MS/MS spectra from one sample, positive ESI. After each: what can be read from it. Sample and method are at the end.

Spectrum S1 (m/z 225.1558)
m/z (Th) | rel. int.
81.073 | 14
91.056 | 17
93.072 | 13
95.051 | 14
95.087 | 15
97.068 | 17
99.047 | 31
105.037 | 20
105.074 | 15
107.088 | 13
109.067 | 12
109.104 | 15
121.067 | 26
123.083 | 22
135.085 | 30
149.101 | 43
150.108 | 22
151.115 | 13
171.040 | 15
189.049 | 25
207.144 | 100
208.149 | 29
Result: Precursor loses H2O to 207.144. RT = 214 s

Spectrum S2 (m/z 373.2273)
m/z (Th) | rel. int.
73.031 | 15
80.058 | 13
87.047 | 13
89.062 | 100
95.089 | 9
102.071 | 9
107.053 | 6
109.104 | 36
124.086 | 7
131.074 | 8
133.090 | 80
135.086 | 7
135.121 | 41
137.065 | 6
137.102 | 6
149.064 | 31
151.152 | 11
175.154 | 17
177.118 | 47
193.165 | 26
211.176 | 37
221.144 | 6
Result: Tentative composition C19H33O7+. Much of the strong signal is not assigned to this ion. RT = 216 s

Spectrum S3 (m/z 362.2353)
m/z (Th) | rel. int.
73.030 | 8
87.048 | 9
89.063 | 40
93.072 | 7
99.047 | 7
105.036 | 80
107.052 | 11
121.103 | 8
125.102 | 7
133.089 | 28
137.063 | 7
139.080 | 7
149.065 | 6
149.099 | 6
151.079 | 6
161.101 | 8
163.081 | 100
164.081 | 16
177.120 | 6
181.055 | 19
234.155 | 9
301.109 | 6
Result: Fragments with one fitting formula: 121.103 C9H13+, 73.030 C3H5O2+. RT = 217 s

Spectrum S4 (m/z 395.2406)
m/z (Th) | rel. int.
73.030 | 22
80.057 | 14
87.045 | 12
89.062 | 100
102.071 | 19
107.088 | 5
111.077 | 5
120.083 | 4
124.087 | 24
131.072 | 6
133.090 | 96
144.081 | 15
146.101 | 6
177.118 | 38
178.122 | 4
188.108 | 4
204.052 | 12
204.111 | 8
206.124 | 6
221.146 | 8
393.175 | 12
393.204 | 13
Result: Fragments with one fitting formula: 87.045 C4H7O2+, 73.030 C3H5O2+. RT = 219 s

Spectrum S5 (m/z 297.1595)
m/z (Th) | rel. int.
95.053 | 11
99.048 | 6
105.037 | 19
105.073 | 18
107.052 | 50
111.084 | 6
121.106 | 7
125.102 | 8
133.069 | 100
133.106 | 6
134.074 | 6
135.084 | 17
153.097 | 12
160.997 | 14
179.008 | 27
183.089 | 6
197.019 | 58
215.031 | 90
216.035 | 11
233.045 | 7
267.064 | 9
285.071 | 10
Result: Tentative composition C18H21N2O2+. This scan alone may not settle the call. Much of the strong signal is not assigned to this ion. RT = 221 s

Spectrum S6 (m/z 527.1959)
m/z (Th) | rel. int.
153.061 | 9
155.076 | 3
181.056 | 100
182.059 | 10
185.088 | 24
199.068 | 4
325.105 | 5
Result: Ranked ion formulas (unconfirmed): C25H37O8P2+ (97% of fragment height). RT = 225 s

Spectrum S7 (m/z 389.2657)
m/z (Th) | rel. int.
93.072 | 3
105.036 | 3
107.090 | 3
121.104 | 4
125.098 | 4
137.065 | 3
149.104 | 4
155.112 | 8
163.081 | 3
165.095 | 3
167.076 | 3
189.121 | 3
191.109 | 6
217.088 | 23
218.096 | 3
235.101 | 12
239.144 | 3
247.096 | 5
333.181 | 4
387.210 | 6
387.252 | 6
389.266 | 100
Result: Ion formula C24H37O4+; adduct and structure open. This scan alone may not settle the call. RT = 254 s

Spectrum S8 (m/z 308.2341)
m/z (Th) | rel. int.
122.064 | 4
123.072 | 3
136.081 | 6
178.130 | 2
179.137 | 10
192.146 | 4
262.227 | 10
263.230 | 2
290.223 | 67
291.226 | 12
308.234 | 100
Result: Precursor loses H2O to 290.223, CH2O2 to 262.227. Ranked ion formulas (unconfirmed): C17H30N3O2+ (34% of fragment height). Top candidate: [M+H]+ of C17H29N3O2. Assuming C17H30N3O2+: main product ions: 290.223 C17H28N3O+, 262.227 C16H28N3+. RT = 254 s

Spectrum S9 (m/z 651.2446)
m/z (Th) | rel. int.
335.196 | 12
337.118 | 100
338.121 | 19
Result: Tentative composition C34H36N4NaO8+. RT = 262 s

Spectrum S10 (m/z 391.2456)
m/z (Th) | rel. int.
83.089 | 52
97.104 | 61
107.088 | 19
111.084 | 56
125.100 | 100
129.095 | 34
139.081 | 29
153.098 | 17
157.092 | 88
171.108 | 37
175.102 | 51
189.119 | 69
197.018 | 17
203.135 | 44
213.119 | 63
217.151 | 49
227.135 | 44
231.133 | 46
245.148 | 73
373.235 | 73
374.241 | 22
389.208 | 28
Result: Tentative composition C21H36NaO5+. Another ion of the same compound would help confirm this. Much of the strong signal is not assigned to this ion. RT = 266 s

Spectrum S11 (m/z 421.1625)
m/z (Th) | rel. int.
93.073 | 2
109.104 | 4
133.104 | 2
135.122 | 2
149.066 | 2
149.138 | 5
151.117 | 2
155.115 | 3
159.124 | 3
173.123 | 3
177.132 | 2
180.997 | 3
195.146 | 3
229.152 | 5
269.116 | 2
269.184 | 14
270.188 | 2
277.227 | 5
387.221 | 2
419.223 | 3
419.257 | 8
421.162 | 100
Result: Tentative composition C23H26NaO6+. Another ion of the same compound would help confirm this. RT = 269 s

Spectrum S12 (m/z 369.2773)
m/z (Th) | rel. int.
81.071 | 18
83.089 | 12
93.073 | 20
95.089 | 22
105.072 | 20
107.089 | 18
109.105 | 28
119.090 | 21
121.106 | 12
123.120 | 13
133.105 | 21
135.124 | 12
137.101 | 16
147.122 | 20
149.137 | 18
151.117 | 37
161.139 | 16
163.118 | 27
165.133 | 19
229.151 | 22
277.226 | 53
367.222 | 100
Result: Fragments with one fitting formula: 161.139 C6H17N4O+, 81.071 C6H9+. RT = 269 s

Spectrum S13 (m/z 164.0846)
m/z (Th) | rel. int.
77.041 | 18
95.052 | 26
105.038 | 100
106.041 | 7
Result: Ranked ion formulas (unconfirmed): C5H14N3OS+ (66% of fragment height). RT = 274 s

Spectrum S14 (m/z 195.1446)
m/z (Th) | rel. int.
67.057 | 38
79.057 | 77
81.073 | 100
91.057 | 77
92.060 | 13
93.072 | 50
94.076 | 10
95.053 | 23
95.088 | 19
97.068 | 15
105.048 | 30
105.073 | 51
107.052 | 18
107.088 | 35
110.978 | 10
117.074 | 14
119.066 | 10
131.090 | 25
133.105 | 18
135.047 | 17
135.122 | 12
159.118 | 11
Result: Unassigned. RT = 280 s

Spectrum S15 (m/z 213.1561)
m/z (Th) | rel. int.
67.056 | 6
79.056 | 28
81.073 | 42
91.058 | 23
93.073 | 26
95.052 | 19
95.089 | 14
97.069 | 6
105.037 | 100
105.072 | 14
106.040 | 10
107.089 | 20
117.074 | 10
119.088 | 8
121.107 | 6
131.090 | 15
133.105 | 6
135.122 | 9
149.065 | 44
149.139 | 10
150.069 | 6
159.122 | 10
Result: Precursor loses CH2O2 + H2O to 149.139. Fragments with one fitting formula: 149.139 C5H17N4O+. RT = 281 s

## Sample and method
Organism: Homo sapiens
Mass spectrometer: maXis
Preparation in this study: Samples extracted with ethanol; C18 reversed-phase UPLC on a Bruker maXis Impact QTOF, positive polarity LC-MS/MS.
Method: C18 RP-UPLC maXis Impact positive mode
Clinical group: healthy late preterm infant
Material: oral cavity swab
Keywords: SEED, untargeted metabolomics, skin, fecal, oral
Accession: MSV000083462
